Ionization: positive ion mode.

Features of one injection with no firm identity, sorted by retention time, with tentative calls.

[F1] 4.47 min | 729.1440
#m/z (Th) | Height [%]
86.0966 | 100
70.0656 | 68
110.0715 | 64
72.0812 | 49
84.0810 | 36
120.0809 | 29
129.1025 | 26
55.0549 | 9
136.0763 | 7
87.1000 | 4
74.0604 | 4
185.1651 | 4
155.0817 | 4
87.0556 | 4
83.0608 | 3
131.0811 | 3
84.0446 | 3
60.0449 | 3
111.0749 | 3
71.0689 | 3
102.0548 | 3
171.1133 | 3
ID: By mass alone: 136.0763 C8H10NO+, 129.1025 C6H13N2O+, 120.0809 C8H10N+, 110.0715 C5H8N3+, 86.0966 C5H12N+, 84.0810 C5H10N+, 72.0812 C4H10N+, 70.0656 C4H8N+, 55.0549 C4H7+. Formula candidates: C20H33N4O25+ (score 0.38, explains 93%). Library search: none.

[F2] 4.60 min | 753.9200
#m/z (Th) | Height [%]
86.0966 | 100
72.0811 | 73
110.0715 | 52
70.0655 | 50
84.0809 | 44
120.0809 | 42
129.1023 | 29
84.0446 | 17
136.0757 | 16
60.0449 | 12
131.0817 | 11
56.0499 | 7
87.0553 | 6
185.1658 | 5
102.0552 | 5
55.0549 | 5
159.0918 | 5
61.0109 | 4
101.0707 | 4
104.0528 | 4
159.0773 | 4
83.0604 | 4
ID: By mass alone: 136.0757 C8H10NO+, 131.0817 C5H11N2O2+, 129.1023 C6H13N2O+, 120.0809 C8H10N+, 110.0715 C5H8N3+, 102.0552 C4H8NO2+, 87.0553 C3H7N2O+, 86.0966 C5H12N+, 84.0809 C5H10N+, 84.0446 C4H6NO+, 72.0811 C4H10N+, 70.0655 C4H8N+, 60.0449 C2H6NO+, 56.0499 C3H6N+. No confident formula. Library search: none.

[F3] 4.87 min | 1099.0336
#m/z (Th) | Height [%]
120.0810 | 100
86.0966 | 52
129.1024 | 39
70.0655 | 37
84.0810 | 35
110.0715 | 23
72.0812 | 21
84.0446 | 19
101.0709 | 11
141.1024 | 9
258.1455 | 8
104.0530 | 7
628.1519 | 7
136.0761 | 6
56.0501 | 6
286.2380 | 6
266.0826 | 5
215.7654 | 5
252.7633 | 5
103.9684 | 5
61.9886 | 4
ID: By mass alone: 141.1024 C7H13N2O+, 136.0761 C8H10NO+, 129.1024 C6H13N2O+, 120.0810 C8H10N+, 110.0715 C5H8N3+, 101.0709 C4H9N2O+, 86.0966 C5H12N+, 84.0810 C5H10N+, 84.0446 C4H6NO+, 72.0812 C4H10N+, 70.0655 C4H8N+, 56.0501 C3H6N+. No confident formula. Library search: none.

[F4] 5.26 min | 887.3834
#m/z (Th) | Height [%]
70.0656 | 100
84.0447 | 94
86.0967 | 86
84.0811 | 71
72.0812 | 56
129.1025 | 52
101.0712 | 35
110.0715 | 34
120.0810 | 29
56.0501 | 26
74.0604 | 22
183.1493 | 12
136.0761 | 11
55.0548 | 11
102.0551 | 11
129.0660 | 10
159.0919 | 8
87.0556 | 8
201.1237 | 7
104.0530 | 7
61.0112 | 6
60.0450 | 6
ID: By mass alone: 159.0919 C10H11N2+, 136.0761 C8H10NO+, 129.1025 C6H13N2O+, 129.0660 C5H9N2O2+, 120.0810 C8H10N+, 110.0715 C5H8N3+, 102.0551 C4H8NO2+, 101.0712 C4H9N2O+, 87.0556 C3H7N2O+, 86.0967 C5H12N+, 84.0811 C5H10N+, 84.0447 C4H6NO+, 74.0604 C3H8NO+, 72.0812 C4H10N+, 70.0656 C4H8N+, 60.0450 C2H6NO+, 56.0501 C3H6N+, 55.0548 C4H7+. No confident formula. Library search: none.

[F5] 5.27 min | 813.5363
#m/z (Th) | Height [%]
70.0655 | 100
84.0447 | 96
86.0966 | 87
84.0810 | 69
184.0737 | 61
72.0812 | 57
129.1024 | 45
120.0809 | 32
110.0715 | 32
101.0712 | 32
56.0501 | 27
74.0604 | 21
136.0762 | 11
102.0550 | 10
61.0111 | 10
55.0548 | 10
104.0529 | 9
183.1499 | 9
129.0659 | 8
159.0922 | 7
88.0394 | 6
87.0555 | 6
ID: By mass alone: 159.0922 C10H11N2+, 136.0762 C8H10NO+, 129.1024 C6H13N2O+, 129.0659 C5H9N2O2+, 120.0809 C8H10N+, 110.0715 C5H8N3+, 102.0550 C4H8NO2+, 101.0712 C4H9N2O+, 88.0394 C3H6NO2+, 87.0555 C3H7N2O+, 86.0966 C5H12N+, 84.0810 C5H10N+, 84.0447 C4H6NO+, 74.0604 C3H8NO+, 72.0812 C4H10N+, 70.0655 C4H8N+, 56.0501 C3H6N+, 55.0548 C4H7+. No confident formula. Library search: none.

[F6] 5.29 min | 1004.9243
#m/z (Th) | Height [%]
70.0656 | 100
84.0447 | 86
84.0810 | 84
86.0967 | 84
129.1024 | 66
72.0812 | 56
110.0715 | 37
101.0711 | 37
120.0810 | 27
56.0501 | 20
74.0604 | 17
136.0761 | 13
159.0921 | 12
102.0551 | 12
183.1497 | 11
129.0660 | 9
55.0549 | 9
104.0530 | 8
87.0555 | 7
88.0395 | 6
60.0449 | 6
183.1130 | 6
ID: By mass alone: 159.0921 C10H11N2+, 136.0761 C8H10NO+, 129.1024 C6H13N2O+, 129.0660 C5H9N2O2+, 120.0810 C8H10N+, 110.0715 C5H8N3+, 102.0551 C4H8NO2+, 101.0711 C4H9N2O+, 88.0395 C3H6NO2+, 87.0555 C3H7N2O+, 86.0967 C5H12N+, 84.0810 C5H10N+, 84.0447 C4H6NO+, 74.0604 C3H8NO+, 72.0812 C4H10N+, 70.0656 C4H8N+, 60.0449 C2H6NO+, 56.0501 C3H6N+, 55.0549 C4H7+. No confident formula. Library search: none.

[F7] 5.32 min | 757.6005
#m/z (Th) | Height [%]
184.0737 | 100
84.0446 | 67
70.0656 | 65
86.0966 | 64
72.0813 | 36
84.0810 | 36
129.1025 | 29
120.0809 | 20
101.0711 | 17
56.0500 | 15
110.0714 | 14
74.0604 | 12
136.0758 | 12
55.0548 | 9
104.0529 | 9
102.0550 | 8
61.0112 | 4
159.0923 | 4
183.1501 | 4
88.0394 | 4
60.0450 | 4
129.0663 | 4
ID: By mass alone: 136.0758 C8H10NO+, 129.1025 C6H13N2O+, 120.0809 C8H10N+, 110.0714 C5H8N3+, 102.0550 C4H8NO2+, 101.0711 C4H9N2O+, 86.0966 C5H12N+, 84.0810 C5H10N+, 84.0446 C4H6NO+, 74.0604 C3H8NO+, 72.0813 C4H10N+, 70.0656 C4H8N+, 56.0500 C3H6N+, 55.0548 C4H7+. No confident formula. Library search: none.

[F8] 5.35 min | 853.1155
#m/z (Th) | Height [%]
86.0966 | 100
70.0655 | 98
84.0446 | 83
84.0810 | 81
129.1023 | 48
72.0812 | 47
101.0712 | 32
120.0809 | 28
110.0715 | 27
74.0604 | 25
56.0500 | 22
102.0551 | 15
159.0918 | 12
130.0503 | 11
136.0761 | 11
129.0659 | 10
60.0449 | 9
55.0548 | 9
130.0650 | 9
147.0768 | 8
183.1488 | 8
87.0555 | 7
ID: By mass alone: 159.0918 C10H11N2+, 147.0768 C5H11N2O3+, 136.0761 C8H10NO+, 130.0650 C9H8N+, 130.0503 C5H8NO3+, 129.1023 C6H13N2O+, 129.0659 C5H9N2O2+, 120.0809 C8H10N+, 110.0715 C5H8N3+, 102.0551 C4H8NO2+, 101.0712 C4H9N2O+, 87.0555 C3H7N2O+, 86.0966 C5H12N+, 84.0810 C5H10N+, 84.0446 C4H6NO+, 74.0604 C3H8NO+, 72.0812 C4H10N+, 70.0655 C4H8N+, 60.0449 C2H6NO+, 56.0500 C3H6N+, 55.0548 C4H7+. No confident formula. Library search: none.
